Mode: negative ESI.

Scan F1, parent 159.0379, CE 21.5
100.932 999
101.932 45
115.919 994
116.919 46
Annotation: Reads as inorganic or metal-containing ion. (p = 0.80) The spectrum may be mixed. Elutes at 6.8 min.

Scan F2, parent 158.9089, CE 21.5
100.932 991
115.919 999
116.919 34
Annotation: Reads as inorganic or metal-containing ion. (p = 0.80) The spectrum may be mixed. Elutes at 6.8 min.

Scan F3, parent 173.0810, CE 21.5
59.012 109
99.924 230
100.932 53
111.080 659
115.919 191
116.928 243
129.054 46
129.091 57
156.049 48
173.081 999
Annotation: Reads as inorganic or metal-containing ion. A better scan would help confirm this. (p = 0.78). Elutes at 6.9 min.

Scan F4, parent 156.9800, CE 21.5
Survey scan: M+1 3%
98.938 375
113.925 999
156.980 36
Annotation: Reads as inorganic or metal-containing ion. (p = 0.80). Elutes at 6.8 min.

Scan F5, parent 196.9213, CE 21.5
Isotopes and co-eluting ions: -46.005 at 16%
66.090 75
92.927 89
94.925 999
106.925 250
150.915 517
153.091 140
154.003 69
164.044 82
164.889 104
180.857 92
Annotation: Reads as inorganic or metal-containing ion. (p = 0.80). Elutes at 6.9 min.

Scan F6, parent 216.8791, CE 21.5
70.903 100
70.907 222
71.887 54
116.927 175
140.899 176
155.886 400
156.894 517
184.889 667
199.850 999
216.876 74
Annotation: Reads as inorganic or metal-containing ion. (p = 0.80) The spectrum may be mixed. Elutes at 6.8 min.

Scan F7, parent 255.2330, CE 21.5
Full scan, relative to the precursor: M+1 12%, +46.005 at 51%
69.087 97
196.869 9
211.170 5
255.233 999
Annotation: Tentative composition C16H31O2-. Elutes at 6.8 min.

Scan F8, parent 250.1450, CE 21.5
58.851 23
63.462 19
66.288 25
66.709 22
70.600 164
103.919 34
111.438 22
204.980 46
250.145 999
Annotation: Reads as inorganic or metal-containing ion. A better scan would help confirm this. (p = 0.78). Elutes at 6.8 min.

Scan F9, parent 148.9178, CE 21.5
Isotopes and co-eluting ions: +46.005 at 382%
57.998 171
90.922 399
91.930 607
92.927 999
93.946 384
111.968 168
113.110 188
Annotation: Reads as inorganic or metal-containing ion. (p = 0.80). Elutes at 6.7 min.

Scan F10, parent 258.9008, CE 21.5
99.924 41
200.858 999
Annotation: Reads as inorganic or metal-containing ion. A better scan would help confirm this. (p = 0.78). Elutes at 6.8 min.

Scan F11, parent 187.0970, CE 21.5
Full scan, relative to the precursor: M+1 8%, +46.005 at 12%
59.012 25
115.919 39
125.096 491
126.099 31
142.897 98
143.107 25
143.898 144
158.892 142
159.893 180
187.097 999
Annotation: Reads as inorganic or metal-containing ion. A better scan would help confirm this. (p = 0.78). Elutes at 6.8 min.

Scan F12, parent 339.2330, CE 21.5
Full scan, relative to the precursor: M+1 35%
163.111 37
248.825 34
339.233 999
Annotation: Ion formula C23H31O2-; adduct and structure open. Elutes at 6.8 min.

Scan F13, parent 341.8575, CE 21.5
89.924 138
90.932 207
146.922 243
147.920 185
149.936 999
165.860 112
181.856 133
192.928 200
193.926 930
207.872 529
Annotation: Reads as inorganic or metal-containing ion. (p = 0.80). Elutes at 6.8 min.

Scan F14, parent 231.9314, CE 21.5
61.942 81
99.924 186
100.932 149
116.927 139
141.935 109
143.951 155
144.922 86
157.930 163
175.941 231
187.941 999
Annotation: Reads as inorganic or metal-containing ion. (p = 0.80). Elutes at 6.7 min.

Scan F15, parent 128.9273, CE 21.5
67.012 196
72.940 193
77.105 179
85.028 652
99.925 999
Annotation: Reads as inorganic or metal-containing ion. A better scan would help confirm this. (p = 0.78) The spectrum may be mixed. Elutes at 6.7 min.

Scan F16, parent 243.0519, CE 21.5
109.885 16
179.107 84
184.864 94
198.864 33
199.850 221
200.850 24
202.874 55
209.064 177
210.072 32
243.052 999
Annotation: Tentative composition C11H15O2S2-. Elutes at 6.8 min.

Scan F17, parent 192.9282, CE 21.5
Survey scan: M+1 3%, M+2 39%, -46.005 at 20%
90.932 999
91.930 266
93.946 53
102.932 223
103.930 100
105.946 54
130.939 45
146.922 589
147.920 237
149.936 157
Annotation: Reads as inorganic or metal-containing ion. (p = 0.80). Elutes at 6.8 min.

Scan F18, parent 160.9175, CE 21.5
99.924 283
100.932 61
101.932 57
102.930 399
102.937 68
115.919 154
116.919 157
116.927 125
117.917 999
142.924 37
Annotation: Reads as inorganic or metal-containing ion. (p = 0.80) The spectrum may be mixed. Elutes at 6.7 min.

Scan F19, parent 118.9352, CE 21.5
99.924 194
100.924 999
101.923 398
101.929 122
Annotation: Reads as inorganic or metal-containing ion. A better scan would help confirm this. (p = 0.78) The spectrum may be mixed. Elutes at 6.9 min.

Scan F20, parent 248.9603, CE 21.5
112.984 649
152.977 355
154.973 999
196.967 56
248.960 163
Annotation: Reads as inorganic or metal-containing ion. (p = 0.80). Elutes at 6.8 min.

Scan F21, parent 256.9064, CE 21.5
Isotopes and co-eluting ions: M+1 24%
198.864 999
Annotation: Reads as inorganic or metal-containing ion. A better scan would help confirm this. (p = 0.78). Elutes at 6.9 min.

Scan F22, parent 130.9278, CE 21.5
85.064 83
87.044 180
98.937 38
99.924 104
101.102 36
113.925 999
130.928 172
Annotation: Reads as inorganic or metal-containing ion. (p = 0.80). Elutes at 6.8 min.

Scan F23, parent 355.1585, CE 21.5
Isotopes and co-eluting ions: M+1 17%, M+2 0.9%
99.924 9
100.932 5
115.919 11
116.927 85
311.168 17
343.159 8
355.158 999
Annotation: Likely iron adduct ion: FeC17H31O4-. (p = 0.54). Elutes at 6.7 min.

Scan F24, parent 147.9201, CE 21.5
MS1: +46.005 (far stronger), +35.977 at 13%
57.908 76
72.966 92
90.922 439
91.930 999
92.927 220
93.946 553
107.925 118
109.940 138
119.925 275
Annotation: Reads as inorganic or metal-containing ion. (p = 0.80). Elutes at 6.8 min.

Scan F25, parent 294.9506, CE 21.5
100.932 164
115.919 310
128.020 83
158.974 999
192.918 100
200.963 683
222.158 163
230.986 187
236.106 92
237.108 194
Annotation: Reads as inorganic or metal-containing ion. (p = 0.80). Elutes at 6.8 min.

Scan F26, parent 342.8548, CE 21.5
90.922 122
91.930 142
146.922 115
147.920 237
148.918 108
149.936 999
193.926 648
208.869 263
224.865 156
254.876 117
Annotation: Reads as inorganic or metal-containing ion. (p = 0.80). Elutes at 6.8 min.

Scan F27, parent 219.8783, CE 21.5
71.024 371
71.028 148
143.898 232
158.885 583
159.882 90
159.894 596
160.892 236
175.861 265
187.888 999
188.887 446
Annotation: Reads as inorganic or metal-containing ion. (p = 0.80). Elutes at 6.8 min.

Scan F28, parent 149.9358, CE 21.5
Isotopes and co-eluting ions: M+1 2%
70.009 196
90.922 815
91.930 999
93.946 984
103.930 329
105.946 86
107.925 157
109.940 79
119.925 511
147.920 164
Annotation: Reads as inorganic or metal-containing ion. (p = 0.80). Elutes at 6.8 min.

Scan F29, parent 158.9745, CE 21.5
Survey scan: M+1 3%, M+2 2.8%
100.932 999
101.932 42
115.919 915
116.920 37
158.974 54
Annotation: Reads as inorganic or metal-containing ion. (p = 0.80). Elutes at 6.8 min.

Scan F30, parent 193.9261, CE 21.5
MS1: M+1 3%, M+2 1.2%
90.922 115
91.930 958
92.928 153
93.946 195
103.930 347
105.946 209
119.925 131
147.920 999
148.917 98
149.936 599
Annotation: Reads as inorganic or metal-containing ion. (p = 0.80). Elutes at 6.9 min.

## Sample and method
Sample origin: Solanum lycopersicum
Instrument: Thermo Q Exactive Plus Orbitrap
Study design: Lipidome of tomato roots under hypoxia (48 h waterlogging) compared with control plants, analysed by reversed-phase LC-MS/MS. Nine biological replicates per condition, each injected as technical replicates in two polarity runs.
Material: roots
Treatment: hypoxia (48 h waterlogging)
Method: C30 reversed phase, negative mode
Extract: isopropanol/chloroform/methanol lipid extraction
Strain: Moneymaker
Dataset: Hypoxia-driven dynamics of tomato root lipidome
